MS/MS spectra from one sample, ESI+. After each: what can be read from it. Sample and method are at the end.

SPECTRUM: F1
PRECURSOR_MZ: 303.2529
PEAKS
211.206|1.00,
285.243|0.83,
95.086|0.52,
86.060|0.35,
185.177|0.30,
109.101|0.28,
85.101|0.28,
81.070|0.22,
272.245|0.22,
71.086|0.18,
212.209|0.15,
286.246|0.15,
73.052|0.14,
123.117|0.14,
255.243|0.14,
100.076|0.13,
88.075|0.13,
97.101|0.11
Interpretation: A weak lead: MG 14:0, C17H34O4, [M+H]+. Retention 13.0 min.
Peak assignments: 71.086 = C5H11+; 81.070 = C6H9+; 85.101 = C6H13+; 95.086 = C7H11+; 97.101 = C7H13+; 109.101 = C8H13+; 123.117 = C9H15+; 211.206 = C14H27O+ (C3H8O3 lost); 285.243 = C17H33O3+ (H2O lost)

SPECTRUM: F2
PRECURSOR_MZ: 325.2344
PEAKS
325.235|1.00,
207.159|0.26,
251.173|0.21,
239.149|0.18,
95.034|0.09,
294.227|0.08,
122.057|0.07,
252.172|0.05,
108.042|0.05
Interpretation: The ion is C17H34NaO4+. Another ion of the same compound would help confirm this. Retention 13.1 min.

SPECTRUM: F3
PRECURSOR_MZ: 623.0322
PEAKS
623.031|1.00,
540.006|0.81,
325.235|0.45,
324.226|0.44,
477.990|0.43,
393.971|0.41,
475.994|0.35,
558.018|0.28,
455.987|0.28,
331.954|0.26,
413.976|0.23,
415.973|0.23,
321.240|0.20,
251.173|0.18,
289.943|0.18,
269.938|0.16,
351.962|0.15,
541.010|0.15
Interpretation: No annotation. Retention 13.1 min.

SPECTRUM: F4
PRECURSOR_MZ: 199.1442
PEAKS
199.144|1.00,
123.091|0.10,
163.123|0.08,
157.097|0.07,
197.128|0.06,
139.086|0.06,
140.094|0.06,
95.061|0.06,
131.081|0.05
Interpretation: Ion C10H19N2O2+, likely [M+H]+ of C10H18N2O2; structure open. Retention 13.2 min.
Peak assignments: 95.061 = C5H7N2+; 123.091 = C7H11N2+ (C3H8O2 lost); 131.081 = C5H11N2O2+ (C5H8 lost); 139.086 = C7H11N2O+ (C3H8O lost); 157.097 = C7H13N2O2+ (C3H6 lost); 163.123 = C10H15N2+ (2 H2O lost); 199.144 = C10H19N2O2+ (precursor)
Chance of each structure for C10H18N2O2 [M+H]+: 0.07 Cc1c(C(C)C)n(O)c(C(C)C)[n+]1[O-]; 0.04 CC1CC(=NO)C(C(C)C)CC1=NO; 0.89 not listed

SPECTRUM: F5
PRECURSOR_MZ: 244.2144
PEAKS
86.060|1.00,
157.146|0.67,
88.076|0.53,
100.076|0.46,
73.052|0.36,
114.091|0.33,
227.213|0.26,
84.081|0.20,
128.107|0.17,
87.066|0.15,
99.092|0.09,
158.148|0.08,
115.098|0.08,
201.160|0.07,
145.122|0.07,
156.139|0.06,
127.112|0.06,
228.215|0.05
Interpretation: Low-mass fragments fit 99.092 C5H11N2+. Candidate ion formulas, none certain: C11H26N5O+ (score 0.19, explains 82%). Retention 13.5 min.

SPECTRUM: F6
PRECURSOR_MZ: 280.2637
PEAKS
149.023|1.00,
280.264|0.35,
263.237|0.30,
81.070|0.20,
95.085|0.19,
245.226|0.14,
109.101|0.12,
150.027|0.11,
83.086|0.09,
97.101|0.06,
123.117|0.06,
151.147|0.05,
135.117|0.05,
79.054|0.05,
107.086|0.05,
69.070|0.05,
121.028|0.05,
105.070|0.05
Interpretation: The ion is C18H34NO+. Retention 13.7 min.

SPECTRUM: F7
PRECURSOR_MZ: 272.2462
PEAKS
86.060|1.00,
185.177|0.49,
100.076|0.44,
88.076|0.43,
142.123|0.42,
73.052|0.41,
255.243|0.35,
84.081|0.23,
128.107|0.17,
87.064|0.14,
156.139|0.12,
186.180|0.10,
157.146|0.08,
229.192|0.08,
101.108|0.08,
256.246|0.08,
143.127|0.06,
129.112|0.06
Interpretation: Low-mass fragments fit 101.108 C5H13N2+. Retention 13.9 min.

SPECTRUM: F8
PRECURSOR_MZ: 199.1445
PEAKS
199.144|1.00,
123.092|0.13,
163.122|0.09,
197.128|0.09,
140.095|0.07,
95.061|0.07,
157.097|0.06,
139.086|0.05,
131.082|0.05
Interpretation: Ion C10H19N2O2+, likely [M+H]+ of C10H18N2O2; structure open. Retention 13.9 min.
Peak assignments: 95.061 = C5H7N2+; 123.092 = C7H11N2+ (C3H8O2 lost); 131.082 = C5H11N2O2+ (C5H8 lost); 139.086 = C7H11N2O+ (C3H8O lost); 157.097 = C7H13N2O2+ (C3H6 lost); 163.122 = C10H15N2+ (2 H2O lost); 199.144 = C10H19N2O2+ (precursor)
Chance of each structure for C10H18N2O2 [M+H]+: 0.07 Cc1c(C(C)C)n(O)c(C(C)C)[n+]1[O-]; 0.04 CC1CC(=NO)C(C(C)C)CC1=NO; 0.89 not listed

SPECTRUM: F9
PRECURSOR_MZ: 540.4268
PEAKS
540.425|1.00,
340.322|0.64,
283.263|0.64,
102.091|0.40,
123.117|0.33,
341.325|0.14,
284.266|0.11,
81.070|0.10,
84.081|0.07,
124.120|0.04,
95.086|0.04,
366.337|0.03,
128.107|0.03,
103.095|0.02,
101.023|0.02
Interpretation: Ion C31H58NO6+, likely [M+H]+ of C31H57NO6; structure open. Retention 14.1 min.
Peak assignments: 81.070 = C6H9+; 84.081 = C5H10N+; 95.086 = C7H11+; 102.091 = C5H12NO+; 123.117 = C9H15+; 128.107 = C7H14NO+; 283.263 = C18H35O2+; 340.322 = C21H42NO2+; 366.337 = C23H44NO2+; 540.425 = C31H58NO6+ (precursor)
Chance of each structure for C31H57NO6 [M+H]+: 0.23 CCCCCCCCCCCCCCCC(=O)OCCN1C(C)(C)CC(OC(=O)CCC(=O)O)CC1(C)C (in silico); 0.77 not listed

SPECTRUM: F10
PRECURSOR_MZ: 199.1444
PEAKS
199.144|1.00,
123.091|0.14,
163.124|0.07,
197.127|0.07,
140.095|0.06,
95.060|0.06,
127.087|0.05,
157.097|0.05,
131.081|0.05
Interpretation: Ion C10H19N2O2+, likely [M+H]+ of C10H18N2O2; structure open. Retention 14.4 min.
Peak assignments: 95.060 = C5H7N2+; 123.091 = C7H11N2+ (C3H8O2 lost); 127.087 = C6H11N2O+ (C4H8O lost); 131.081 = C5H11N2O2+ (C5H8 lost); 157.097 = C7H13N2O2+ (C3H6 lost); 163.124 = C10H15N2+ (2 H2O lost); 199.144 = C10H19N2O2+ (precursor)
Chance of each structure for C10H18N2O2 [M+H]+: 0.07 Cc1c(C(C)C)n(O)c(C(C)C)[n+]1[O-]; 0.04 CC1CC(=NO)C(C(C)C)CC1=NO; 0.89 not listed

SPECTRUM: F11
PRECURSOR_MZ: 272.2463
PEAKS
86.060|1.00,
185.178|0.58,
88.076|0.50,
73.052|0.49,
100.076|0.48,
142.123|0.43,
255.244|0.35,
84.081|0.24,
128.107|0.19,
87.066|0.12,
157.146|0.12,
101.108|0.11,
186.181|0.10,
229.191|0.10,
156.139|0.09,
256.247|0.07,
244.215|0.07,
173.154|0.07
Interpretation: Low-mass fragments fit 101.108 C5H13N2+. Retention 14.4 min.

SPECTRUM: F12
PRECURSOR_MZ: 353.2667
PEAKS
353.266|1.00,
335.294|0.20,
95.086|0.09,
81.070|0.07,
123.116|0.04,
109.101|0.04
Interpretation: Tentative composition C19H38NaO4+. Another ion of the same compound would help confirm this. Retention 14.4 min.
Peak assignments: 81.070 = C6H9+; 95.086 = C7H11+; 109.101 = C8H13+; 123.116 = C9H15+; 353.266 = C19H38NaO4+ (precursor)

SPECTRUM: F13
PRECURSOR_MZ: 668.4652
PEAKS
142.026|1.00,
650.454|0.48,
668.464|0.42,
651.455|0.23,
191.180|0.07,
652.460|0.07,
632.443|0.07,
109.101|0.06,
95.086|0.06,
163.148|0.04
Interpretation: Mass differences fit H2O to 650.454. Low-mass fragments fit 109.101 C8H13+, 95.086 C7H11+. Candidate ion formulas, none certain: C39H62N3O6+ (score 0.09, explains 93%). Retention 14.5 min.

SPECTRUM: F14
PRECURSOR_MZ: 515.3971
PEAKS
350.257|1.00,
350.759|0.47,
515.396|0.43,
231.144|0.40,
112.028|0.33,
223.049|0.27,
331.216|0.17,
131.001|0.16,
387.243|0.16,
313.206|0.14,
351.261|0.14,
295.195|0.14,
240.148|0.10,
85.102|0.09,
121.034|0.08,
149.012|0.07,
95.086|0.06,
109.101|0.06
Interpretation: Low-mass fragments fit 109.101 C8H13+, 95.086 C7H11+, 85.102 C6H13+. Retention 14.6 min.

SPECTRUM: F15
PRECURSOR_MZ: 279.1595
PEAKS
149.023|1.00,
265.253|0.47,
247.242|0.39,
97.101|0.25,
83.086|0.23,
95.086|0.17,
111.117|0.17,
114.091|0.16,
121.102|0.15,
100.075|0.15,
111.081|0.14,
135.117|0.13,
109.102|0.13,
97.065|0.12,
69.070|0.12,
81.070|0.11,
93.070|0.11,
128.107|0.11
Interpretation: Ion C16H23O4+, likely [M+H]+ of C16H22O4; structure open. Retention 14.8 min.
Peak assignments: 69.070 = C5H9+; 81.070 = C6H9+; 83.086 = C6H11+; 93.070 = C7H9+; 95.086 = C7H11+; 97.065 = C6H9O+; 97.101 = C7H13+; 109.102 = C8H13+; 111.081 = C7H11O+; 111.117 = C8H15+; 121.102 = C9H13+; 135.117 = C10H15+; 149.023 = C8H5O3+
Chance of each structure for C16H22O4 [M+H]+: 0.07 Octyl hydrogen phthalate, CCCCCCCCOC(=O)c1ccccc1C(=O)O; 0.03 2-Methyl butyl propyl phthalate, CCCOC(=O)c1ccccc1C(=O)OCC(C)CC; 0.90 not listed

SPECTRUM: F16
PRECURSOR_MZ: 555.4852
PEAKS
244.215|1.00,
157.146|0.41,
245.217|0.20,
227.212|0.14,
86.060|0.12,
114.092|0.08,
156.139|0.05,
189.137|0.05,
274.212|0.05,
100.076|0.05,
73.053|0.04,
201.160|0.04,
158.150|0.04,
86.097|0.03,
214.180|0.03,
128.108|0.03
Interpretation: Low-mass fragments fit 156.139 C9H18NO+, 86.060 C4H8NO+. Candidate ion formulas, none certain: C31H63N4O4+ (score 0.14, explains 84%). Retention 14.8 min.

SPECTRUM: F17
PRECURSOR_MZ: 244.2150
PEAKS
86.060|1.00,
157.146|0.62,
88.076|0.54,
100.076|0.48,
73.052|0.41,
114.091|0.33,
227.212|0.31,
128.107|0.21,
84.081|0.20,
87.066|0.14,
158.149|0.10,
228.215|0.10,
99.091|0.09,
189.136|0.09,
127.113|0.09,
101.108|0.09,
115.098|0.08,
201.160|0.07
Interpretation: Low-mass fragments fit 101.108 C5H13N2+. Retention 15.0 min.

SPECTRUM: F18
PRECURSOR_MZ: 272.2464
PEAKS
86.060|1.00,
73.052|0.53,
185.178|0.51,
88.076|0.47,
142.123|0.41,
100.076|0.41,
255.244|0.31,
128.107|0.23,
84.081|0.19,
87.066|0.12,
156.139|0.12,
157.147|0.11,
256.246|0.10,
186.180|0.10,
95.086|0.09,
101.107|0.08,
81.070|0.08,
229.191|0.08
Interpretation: Low-mass fragments fit 101.107 C5H13N2+. Retention 15.1 min.

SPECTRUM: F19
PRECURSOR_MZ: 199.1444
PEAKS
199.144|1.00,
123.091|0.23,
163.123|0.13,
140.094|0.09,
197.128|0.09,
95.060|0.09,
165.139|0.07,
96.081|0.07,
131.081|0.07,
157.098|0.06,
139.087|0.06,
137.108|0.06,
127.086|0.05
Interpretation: Ion C10H19N2O2+, likely [M+H]+ of C10H18N2O2; structure open. Retention 15.2 min.
Peak assignments: 95.060 = C5H7N2+; 96.081 = C6H10N+; 123.091 = C7H11N2+ (C3H8O2 lost); 127.086 = C6H11N2O+ (C4H8O lost); 131.081 = C5H11N2O2+ (C5H8 lost); 137.108 = C8H13N2+ (C2H6O2 lost); 139.087 = C7H11N2O+ (C3H8O lost); 157.098 = C7H13N2O2+ (C3H6 lost); 163.123 = C10H15N2+ (2 H2O lost); 199.144 = C10H19N2O2+ (precursor)
Chance of each structure for C10H18N2O2 [M+H]+: 0.07 Cc1c(C(C)C)n(O)c(C(C)C)[n+]1[O-]; 0.04 CC1CC(=NO)C(C(C)C)CC1=NO; 0.89 not listed

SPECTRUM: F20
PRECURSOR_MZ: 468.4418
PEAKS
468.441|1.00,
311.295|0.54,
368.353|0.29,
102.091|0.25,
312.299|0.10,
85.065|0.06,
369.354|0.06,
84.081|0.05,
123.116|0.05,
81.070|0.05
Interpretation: Tentatively CCCCCCCCCCCCCCCCCC(=O)OCCN1C(C)(C)CC(O)CC1(C)C or a related isomer (C29H57NO3, [M+H]+). Retention 15.3 min.
Peak assignments: 81.070 = C6H9+; 84.081 = C5H10N+; 85.065 = C5H9O+; 102.091 = C5H12NO+; 123.116 = C9H15+; 311.295 = C20H39O2+; 368.353 = C23H46NO2+; 468.441 = C29H58NO3+ (precursor)
Chance of each structure for C29H57NO3 [M+H]+: 0.60 CCCCCCCCCCCCCCCCCC(=O)OCCN1C(C)(C)CC(O)CC1(C)C; 0.40 not listed

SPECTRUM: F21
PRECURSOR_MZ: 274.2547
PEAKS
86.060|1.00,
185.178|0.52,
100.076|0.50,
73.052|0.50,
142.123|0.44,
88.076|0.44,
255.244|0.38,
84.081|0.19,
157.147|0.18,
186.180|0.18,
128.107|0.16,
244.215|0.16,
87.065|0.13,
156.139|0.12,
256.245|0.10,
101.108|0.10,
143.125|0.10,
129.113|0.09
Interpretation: Low-mass fragments fit 84.081 C5H10N+. Possible markers: 84.081 (lysine or pipecolate immonium). Retention 15.5 min.

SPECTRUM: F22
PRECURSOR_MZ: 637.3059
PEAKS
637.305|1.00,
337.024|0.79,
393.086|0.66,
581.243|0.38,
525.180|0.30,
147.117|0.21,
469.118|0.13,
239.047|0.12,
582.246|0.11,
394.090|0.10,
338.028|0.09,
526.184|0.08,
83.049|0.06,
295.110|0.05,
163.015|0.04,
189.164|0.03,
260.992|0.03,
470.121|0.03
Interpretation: Tentative composition C33H51O8P2+. Retention 15.7 min.
Peak assignments: 83.049 = C5H7O+; 147.117 = C11H15+; 163.015 = C5H8O4P+; 189.164 = C14H21+; 239.047 = C11H12O4P+; 393.086 = C15H23O8P2+; 469.118 = C21H27O8P2+; 525.180 = C25H35O8P2+; 581.243 = C29H43O8P2+ (C4H8 lost); 637.305 = C33H51O8P2+ (precursor)
Chance of each structure for C33H50O8P2 [M+H]+: 0.47 CC(C)(C)c1ccc(OP2(=O)OCC3(CO2)COP(=O)(Oc2ccc(C(C)(C)C)cc2C(C)(C)C)OC3)c(C(C)(C)C)c1; 0.53 not listed

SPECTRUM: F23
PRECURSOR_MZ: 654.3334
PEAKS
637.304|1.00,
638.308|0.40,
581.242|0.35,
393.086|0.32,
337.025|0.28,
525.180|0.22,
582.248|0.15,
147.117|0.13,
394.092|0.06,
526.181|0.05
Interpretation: [M+NH4]+ of C33H50O8P2; best candidate, uncertain: CC(C)(C)c1ccc(OP2(=O)OCC3(CO2)COP(=O)(Oc2ccc(C(C)(C)C)cc2C(C)(C)C)OC3)c(C(C)(C)C)c1. This scan alone may not settle the call. Retention 15.7 min.
Peak assignments: 147.117 = C11H15+; 393.086 = C15H23O8P2+; 525.180 = C25H35O8P2+; 581.242 = C29H43O8P2+ (C4H11N lost); 637.304 = C33H51O8P2+ (NH3 lost)
Chance of each structure for C33H50O8P2 [M+NH4]+: 0.57 CC(C)(C)c1ccc(OP2(=O)OCC3(CO2)COP(=O)(Oc2ccc(C(C)(C)C)cc2C(C)(C)C)OC3)c(C(C)(C)C)c1; 0.43 not listed

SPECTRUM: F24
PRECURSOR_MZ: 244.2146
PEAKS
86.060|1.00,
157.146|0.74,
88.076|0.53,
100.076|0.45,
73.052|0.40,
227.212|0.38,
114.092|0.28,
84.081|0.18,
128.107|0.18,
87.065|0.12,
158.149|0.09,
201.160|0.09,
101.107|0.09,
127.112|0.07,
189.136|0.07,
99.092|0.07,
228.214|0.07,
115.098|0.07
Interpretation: Low-mass fragments fit 101.107 C5H13N2+, 99.092 C5H11N2+. Retention 15.8 min.

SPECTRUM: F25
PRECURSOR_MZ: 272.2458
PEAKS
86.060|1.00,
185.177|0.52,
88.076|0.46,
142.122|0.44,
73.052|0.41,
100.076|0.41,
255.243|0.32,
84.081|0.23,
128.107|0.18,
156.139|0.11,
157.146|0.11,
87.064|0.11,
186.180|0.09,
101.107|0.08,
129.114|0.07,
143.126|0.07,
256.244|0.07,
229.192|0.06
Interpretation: No annotation. Retention 15.9 min.

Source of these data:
Source: Burkholderia cenocepacia
MS platform: impact II
Genotype: wild type
Strain: K56-2
Method: positive mode, impact II
Medium: M9 minimal medium
Extract: ethyl acetate
Title: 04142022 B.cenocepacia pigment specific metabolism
